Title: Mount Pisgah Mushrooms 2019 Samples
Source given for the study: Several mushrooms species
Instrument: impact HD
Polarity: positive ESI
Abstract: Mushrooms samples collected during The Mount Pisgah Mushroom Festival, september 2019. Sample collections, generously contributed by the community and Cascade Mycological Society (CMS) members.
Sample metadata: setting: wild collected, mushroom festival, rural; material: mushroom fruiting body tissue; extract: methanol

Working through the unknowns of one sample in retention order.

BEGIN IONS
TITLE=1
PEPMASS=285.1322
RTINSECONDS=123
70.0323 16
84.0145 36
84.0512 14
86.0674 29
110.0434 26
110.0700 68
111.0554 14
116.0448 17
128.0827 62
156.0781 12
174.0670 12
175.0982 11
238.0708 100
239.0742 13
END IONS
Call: Low-mass fragments fit 111.0554 C5H7N2O+.

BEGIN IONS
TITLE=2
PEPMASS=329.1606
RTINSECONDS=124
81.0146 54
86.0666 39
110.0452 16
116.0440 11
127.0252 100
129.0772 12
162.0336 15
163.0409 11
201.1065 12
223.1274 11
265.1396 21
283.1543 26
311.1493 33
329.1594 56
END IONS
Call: Losses from the precursor: H2O to 311.1493, CH2O2 to 283.1543.

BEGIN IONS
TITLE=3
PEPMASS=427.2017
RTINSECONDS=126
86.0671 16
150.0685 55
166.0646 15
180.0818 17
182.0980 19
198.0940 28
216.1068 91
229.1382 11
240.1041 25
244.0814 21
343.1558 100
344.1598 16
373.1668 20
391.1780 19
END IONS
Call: Losses from the precursor: 2 H2O to 391.1780.
